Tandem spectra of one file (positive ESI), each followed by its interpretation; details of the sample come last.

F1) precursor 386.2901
- Big peaks (>33%): 73.0651 [C4H9O+]
- Mid-size peaks (8-33%): 249.1849 / 277.1795 / 295.1899 / 309.2055 [C18H29O4+ loss of C3H11NO]
- Small peaks (<8%): 107.0855 / 121.1012 [C9H13+] / 139.1117 [C9H15O+] / 165.0910 / 217.1431 / 255.1585 / 259.1688 / 291.1953 / 341.2321
Tentative composition C21H40NO5+. Eluted at 257 s.

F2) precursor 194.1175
- Big peaks (>33%): 135.0441 [C8H7O2+ loss of C3H9N] / 194.1177 [C11H16NO2+ (precursor)]
- Mid-size peaks (8-33%): 58.0656 [C3H8N+]
- Small peaks (<8%): 89.0597 / 95.0494 / 107.0493 / 136.0476 / 167.0704
Ion C11H16NO2+, likely [M]+ of C11H16NO2; structure open. Eluted at 256 s.
Ranked candidates for C11H16NO2 [M]+: (4-carboxyphenyl)methyl-trimethylazanium, C[N+](C)(C)Cc1ccc(C(=O)O)cc1 57%; (3-carboxyphenyl)methyl-trimethylazanium, C[N+](C)(C)Cc1cccc(C(=O)O)c1 6%; something else 37%

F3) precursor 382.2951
- Big peaks (>33%): 59.0609 / 71.0858 [C5H11+] / 81.0699 [C6H9+] / 91.0543 [C7H7+] / 93.0696 [C7H9+] / 95.0857 [C7H11+] / 99.0804 [C6H11O+] / 109.1014 [C8H13+] / 119.0854 [C9H11+] / 131.0859 [C10H11+] / 135.1168 [C10H15+] / 171.1170 [C13H15+] / 173.1322 [C13H17+] / 187.1111 [C13H15O+]
A weak lead: FA 22:4;O2, C22H36O4, [M+NH4]+. Eluted at 250 s.

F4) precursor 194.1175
- Big peaks (>33%): 135.0441 [C8H7O2+ loss of C3H9N] / 194.1176 [C11H16NO2+ (precursor)]
- Mid-size peaks (8-33%): 58.0656 [C3H8N+]
- Small peaks (<8%): 89.0598 / 95.0491 / 107.0492 [C7H7O+ loss of C4H9NO] / 136.0474 / 167.0701
Ion C11H16NO2+, likely [M]+ of C11H16NO2; structure open. Eluted at 245 s.
Ranked candidates for C11H16NO2 [M]+: (4-carboxyphenyl)methyl-trimethylazanium, C[N+](C)(C)Cc1ccc(C(=O)O)cc1 57%; (3-carboxyphenyl)methyl-trimethylazanium, C[N+](C)(C)Cc1cccc(C(=O)O)c1 6%; something else 37%

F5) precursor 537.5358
- Big peaks (>33%): 282.2784 [C18H36NO+]
- Mid-size peaks (8-33%): 281.2944 [C18H37N2+] / 283.2818 / 299.3053 [C18H39N2O+]
- Small peaks (<8%): 537.5351 [C34H69N2O2+ (precursor)]
Tentatively N-[2-(hexadecanoylamino)ethyl]hexadecanamide, CCCCCCCCCCCCCCCC(=O)NCCNC(=O)CCCCCCCCCCCCCCC or a related isomer (C34H68N2O2, [M+H]+). Likely class: Fatty Acyls. Eluted at 302 s.
Ranked candidates for C34H68N2O2 [M+H]+: N-[2-(hexadecanoylamino)ethyl]hexadecanamide, CCCCCCCCCCCCCCCC(=O)NCCNC(=O)CCCCCCCCCCCCCCC 68%; something else 32%

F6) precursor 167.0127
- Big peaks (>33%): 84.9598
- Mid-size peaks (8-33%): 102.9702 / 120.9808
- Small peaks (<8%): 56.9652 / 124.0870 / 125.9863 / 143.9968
Reads as calcium adduct ion (CaC5H7N2O2+). Eluted at 221 s.

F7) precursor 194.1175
- Big peaks (>33%): 135.0441 [C8H7O2+ loss of C3H9N] / 194.1176 [C11H16NO2+ (precursor)]
- Mid-size peaks (8-33%): 58.0656 [C3H8N+]
- Small peaks (<8%): 89.0598 / 107.0492 / 136.0478 / 167.0704
Ion C11H16NO2+, likely [M]+ of C11H16NO2; structure open. Eluted at 290 s.
Ranked candidates for C11H16NO2 [M]+: (4-carboxyphenyl)methyl-trimethylazanium, C[N+](C)(C)Cc1ccc(C(=O)O)cc1 57%; (3-carboxyphenyl)methyl-trimethylazanium, C[N+](C)(C)Cc1cccc(C(=O)O)c1 6%; something else 37%

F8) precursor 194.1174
- Big peaks (>33%): 135.0441 [C8H7O2+ loss of C3H9N] / 194.1176 [C11H16NO2+ (precursor)]
- Mid-size peaks (8-33%): 58.0656 [C3H8N+]
- Small peaks (<8%): 89.0597 / 107.0493 [C7H7O+ loss of C4H9NO] / 136.0477
Ion C11H16NO2+, likely [M]+ of C11H16NO2; structure open. Eluted at 222 s.
Ranked candidates for C11H16NO2 [M]+: (4-carboxyphenyl)methyl-trimethylazanium, C[N+](C)(C)Cc1ccc(C(=O)O)cc1 57%; (3-carboxyphenyl)methyl-trimethylazanium, C[N+](C)(C)Cc1cccc(C(=O)O)c1 6%; something else 37%

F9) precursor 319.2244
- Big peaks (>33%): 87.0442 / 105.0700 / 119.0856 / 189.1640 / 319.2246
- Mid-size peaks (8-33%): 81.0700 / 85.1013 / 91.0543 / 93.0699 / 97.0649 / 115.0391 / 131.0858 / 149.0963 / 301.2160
Fragments with one fitting formula: 119.0856 C9H11+, 115.0391 C5H7O3+, 105.0700 C8H9+, 93.0699 C7H9+, 91.0543 C7H7+, 87.0442 C4H7O2+, 85.1013 C6H13+, 81.0700 C6H9+. Possible markers: 91.0543 (benzyl or tropylium). Tentative formulas, best first: C18H32NaO3+ (96% of fragment height). Eluted at 286 s.

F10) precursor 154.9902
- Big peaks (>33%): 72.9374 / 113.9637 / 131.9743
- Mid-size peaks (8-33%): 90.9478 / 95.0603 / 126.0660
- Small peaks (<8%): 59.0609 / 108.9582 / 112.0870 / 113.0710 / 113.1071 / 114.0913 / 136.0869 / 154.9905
Likely inorganic or metal-containing ion. Eluted at 298 s.

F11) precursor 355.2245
- Big peaks (>33%): 355.2258 [C23H31O3+ (precursor)]
- Small peaks (<8%): 73.0287 [C3H5O2+] / 80.9481 / 82.9453 / 89.0600 / 95.0858 [C7H11+] / 109.1013 [C8H13+] / 110.1041 / 133.0860 / 308.9018 / 309.8994 / 318.3872
Tentative composition C23H31O3+. A better scan would help confirm this. Eluted at 304 s.
Ranked candidates for C23H32O4 [M+H-H2O]+: Prorenoate, CC12CCC(=O)C=C1C1CC1C1C2CCC2(C)C1CCC2(O)CCC(=O)O 10%; something else 90%

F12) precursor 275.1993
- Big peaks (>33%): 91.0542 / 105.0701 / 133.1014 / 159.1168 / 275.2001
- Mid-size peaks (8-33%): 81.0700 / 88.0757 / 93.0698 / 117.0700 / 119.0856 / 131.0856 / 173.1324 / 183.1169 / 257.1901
Neutral losses: H2O to 257.1901. Fragments with one fitting formula: 173.1324 C13H17+, 159.1168 C12H15+, 133.1014 C10H13+, 131.0856 C10H11+, 119.0856 C9H11+, 117.0700 C9H9+, 105.0701 C8H9+, 93.0698 C7H9+, 91.0542 C7H7+, 81.0700 C6H9+. Possible markers: 91.0542 (benzyl or tropylium). Eluted at 228 s.

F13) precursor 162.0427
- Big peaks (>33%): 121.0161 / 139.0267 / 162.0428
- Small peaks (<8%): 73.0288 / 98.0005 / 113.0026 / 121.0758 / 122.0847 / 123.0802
Reads as calcium adduct ion (CaC2H10N4O2+). Eluted at 312 s.

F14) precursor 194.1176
- Big peaks (>33%): 135.0441 [C8H7O2+ loss of C3H9N] / 194.1176 [C11H16NO2+ (precursor)]
- Mid-size peaks (8-33%): 58.0656 [C3H8N+]
- Small peaks (<8%): 89.0598 / 107.0493 [C7H7O+ loss of C4H9NO] / 136.0474
Ion C11H16NO2+, likely [M]+ of C11H16NO2; structure open. Eluted at 279 s.
Ranked candidates for C11H16NO2 [M]+: (4-carboxyphenyl)methyl-trimethylazanium, C[N+](C)(C)Cc1ccc(C(=O)O)cc1 57%; (3-carboxyphenyl)methyl-trimethylazanium, C[N+](C)(C)Cc1cccc(C(=O)O)c1 6%; something else 37%

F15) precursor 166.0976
- Big peaks (>33%): 84.9598 / 124.0870 [C6H10N3+ loss of C2H2O] / 166.0975 [C8H12N3O+ (precursor)]
- Mid-size peaks (8-33%): 69.0338 [C4H5O+ loss of C4H7N3] / 83.0605 [C4H7N2+ loss of C4H5NO] / 85.0285 / 102.9704 / 125.0711 [C6H9N2O+ loss of C2H3N] / 125.0822 / 148.0870 [C8H10N3+ loss of H2O]
- Small peaks (<8%): 61.0289 / 83.0494 [C5H7O+ loss of C3H5N3] / 107.0603 [C6H7N2+ loss of C2H5NO] / 120.9807
Ion C8H12N3O+, likely [M+H]+ of C8H11N3O; structure open. Eluted at 291 s.

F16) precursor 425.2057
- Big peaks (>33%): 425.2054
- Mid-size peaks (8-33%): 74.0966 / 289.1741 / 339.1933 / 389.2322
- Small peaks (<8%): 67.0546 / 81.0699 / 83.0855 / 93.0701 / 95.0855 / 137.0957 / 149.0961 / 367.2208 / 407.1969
Neutral losses: H2O to 407.1969. Fragments with one fitting formula: 95.0855 C7H11+, 93.0701 C7H9+, 83.0855 C6H11+, 81.0699 C6H9+, 74.0966 C4H12N+, 67.0546 C5H7+. Eluted at 276 s.

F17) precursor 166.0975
- Big peaks (>33%): 124.0870 [C6H10N3+ loss of C2H2O] / 166.0974 [C8H12N3O+ (precursor)]
- Mid-size peaks (8-33%): 69.0338 [C4H5O+ loss of C4H7N3] / 83.0605 [C4H7N2+ loss of C4H5NO] / 84.9598 / 125.0710 [C6H9N2O+ loss of C2H3N] / 125.0822 / 148.0869 [C8H10N3+ loss of H2O]
- Small peaks (<8%): 83.0494 [C5H7O+ loss of C3H5N3] / 84.0445 [C4H6NO+ loss of C4H6N2] / 85.0285 / 99.0441 / 102.9704 / 107.0605 [C6H7N2+ loss of C2H5NO]
Ion C8H12N3O+, likely [M+H]+ of C8H11N3O; structure open. Eluted at 302 s.

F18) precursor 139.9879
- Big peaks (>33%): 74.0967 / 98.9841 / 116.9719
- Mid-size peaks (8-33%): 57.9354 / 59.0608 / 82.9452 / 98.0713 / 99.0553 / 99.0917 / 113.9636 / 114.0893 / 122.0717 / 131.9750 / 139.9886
Likely inorganic or metal-containing ion. A better scan would help confirm this. Eluted at 302 s.

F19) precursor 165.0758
- Big peaks (>33%): 69.0338 [C4H5O+ loss of C2H8O4] / 83.0604 / 85.0285 [C4H5O2+ loss of C2H8O3] / 124.0870 / 148.0868
- Mid-size peaks (8-33%): 57.0340 [C3H5O+] / 61.0288 [C2H5O2+] / 83.0493 [C5H7O+ loss of CH6O4] / 99.0440 [C5H7O2+ loss of CH6O3] / 107.0604 / 111.0441 [C6H7O2+ loss of 3 H2O] / 129.0547 [C6H9O3+ loss of 2 H2O] / 147.0652 [C6H11O4+ loss of H2O] / 165.0764 [C6H13O5+ (precursor)]
Ion C6H13O5+, likely [M+H]+ of C6H12O5; structure open. Likely class: Organooxygen compounds. Eluted at 290 s.
Ranked candidates: 1,5-anhydro-glucitol, OCC1OCC(O)C(O)C1O as [M+H]+ 6%; 2-[(1R)-1,2-dihydroxyethyl]oxolane-3,4-diol, OCC(O)C1OCC(O)C1O as [M+H]+ 5%; Mannitol, OCC(O)C(O)C(O)C(O)CO as [M+H-H2O]+ 4%; Arabino-2-deoxyhexose, OCC1OC(O)CC(O)C1O as [M+H]+ 4%; something else 81%

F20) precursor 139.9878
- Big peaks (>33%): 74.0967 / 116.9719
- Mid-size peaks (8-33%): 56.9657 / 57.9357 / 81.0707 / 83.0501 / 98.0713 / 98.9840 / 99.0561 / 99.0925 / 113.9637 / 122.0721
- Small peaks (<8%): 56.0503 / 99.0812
Likely inorganic or metal-containing ion. Eluted at 277 s.

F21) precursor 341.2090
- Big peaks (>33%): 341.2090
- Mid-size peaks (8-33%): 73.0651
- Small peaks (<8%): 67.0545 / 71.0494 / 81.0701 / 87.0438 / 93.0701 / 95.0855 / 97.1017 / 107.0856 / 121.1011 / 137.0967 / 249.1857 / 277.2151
Fragments with one fitting formula: 137.0967 C9H13O+, 121.1011 C9H13+, 107.0856 C8H11+, 97.1017 C7H13+, 95.0855 C7H11+, 93.0701 C7H9+, 87.0438 C4H7O2+, 81.0701 C6H9+, 73.0651 C4H9O+, 71.0494 C4H7O+, 67.0545 C5H7+. Tentative formulas, best first: C22H29O3+ (96% of fragment height). Eluted at 270 s.

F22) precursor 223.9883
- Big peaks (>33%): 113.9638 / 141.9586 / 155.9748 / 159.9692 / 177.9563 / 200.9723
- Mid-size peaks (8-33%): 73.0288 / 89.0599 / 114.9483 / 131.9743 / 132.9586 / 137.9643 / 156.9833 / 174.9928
Likely inorganic or metal-containing ion. Eluted at 309 s.

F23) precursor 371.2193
- Big peaks (>33%): 371.2199 [C23H31O4+ (precursor)]
- Mid-size peaks (8-33%): 59.0608 / 89.0597 / 133.0862
- Small peaks (<8%): 69.0701 [C5H9+] / 73.0288 [C3H5O2+] / 73.0650 [C4H9O+] / 81.0704 [C6H9+] / 83.0856 [C6H11+] / 95.0860 [C7H11+] / 107.0859 [C8H11+]
Ion C23H31O4+, likely [M+H]+ of C23H30O4; structure open. A better scan would help confirm this. Eluted at 270 s.

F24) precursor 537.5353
- Big peaks (>33%): 281.2948 [C18H37N2+] / 282.2785 [C18H36NO+]
- Mid-size peaks (8-33%): 283.2822 / 299.3052 [C18H39N2O+]
- Small peaks (<8%): 537.5346 [C34H69N2O2+ (precursor)]
Tentatively N-[2-(hexadecanoylamino)ethyl]hexadecanamide, CCCCCCCCCCCCCCCC(=O)NCCNC(=O)CCCCCCCCCCCCCCC or a related isomer (C34H68N2O2, [M+H]+). Likely class: Fatty Acyls. Eluted at 312 s.
Ranked candidates for C34H68N2O2 [M+H]+: N-[2-(hexadecanoylamino)ethyl]hexadecanamide, CCCCCCCCCCCCCCCC(=O)NCCNC(=O)CCCCCCCCCCCCCCC 68%; something else 32%

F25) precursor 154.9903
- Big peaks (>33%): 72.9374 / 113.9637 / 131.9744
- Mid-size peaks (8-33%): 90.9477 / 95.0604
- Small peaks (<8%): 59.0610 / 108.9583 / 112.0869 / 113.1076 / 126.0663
Likely inorganic or metal-containing ion. Eluted at 286 s.

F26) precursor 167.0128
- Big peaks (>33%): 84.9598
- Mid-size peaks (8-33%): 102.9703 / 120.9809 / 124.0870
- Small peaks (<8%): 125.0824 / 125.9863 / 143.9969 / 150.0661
Reads as calcium adduct ion (CaC5H7N2O2+). Eluted at 251 s.

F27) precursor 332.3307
- Big peaks (>33%): 91.0543 [C7H7+] / 332.3310 [C23H42N+ (precursor)]
- Mid-size peaks (8-33%): 58.0657 [C3H8N+] / 240.2686 [C16H34N+ loss of C7H8]
- Small peaks (<8%): 57.0704 [C4H9+] / 71.0859 [C5H11+] / 79.0544 / 80.9479 / 81.0701 [C6H9+] / 85.1013 [C6H13+] / 93.0700 [C7H9+] / 121.1008 / 149.0960 / 171.1174
[M]+ of C23H42N; probably Benzyl-dimethyl-tetradecylammonium, CCCCCCCCCCCCCC[N+](C)(C)Cc1ccccc1 or a near isomer. Likely class: Benzene and substituted derivatives. Eluted at 298 s.
Ranked candidates for C23H42N [M]+: Benzyl-dimethyl-tetradecylammonium, CCCCCCCCCCCCCC[N+](C)(C)Cc1ccccc1 82%; something else 18%

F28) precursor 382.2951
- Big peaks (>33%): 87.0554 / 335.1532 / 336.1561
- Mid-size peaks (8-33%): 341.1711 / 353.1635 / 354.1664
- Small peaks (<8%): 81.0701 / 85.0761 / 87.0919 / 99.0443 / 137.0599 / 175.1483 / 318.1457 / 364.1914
Tentative composition C22H40NO4+. Much of the strong signal is not assigned to this ion. Eluted at 225 s.

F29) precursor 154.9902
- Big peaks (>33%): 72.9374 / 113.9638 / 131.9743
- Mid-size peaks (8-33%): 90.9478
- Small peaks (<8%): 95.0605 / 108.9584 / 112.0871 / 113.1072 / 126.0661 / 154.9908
Likely inorganic or metal-containing ion. Eluted at 274 s.

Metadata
Source given for the study: environmental samples
MS platform: Q Exactive
Preparation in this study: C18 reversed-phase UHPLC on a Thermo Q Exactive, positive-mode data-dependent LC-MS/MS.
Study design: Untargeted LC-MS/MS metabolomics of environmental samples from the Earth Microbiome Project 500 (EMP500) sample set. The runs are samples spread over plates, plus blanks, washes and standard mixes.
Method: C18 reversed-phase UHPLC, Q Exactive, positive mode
Data set: EMP 500 Metabolomics
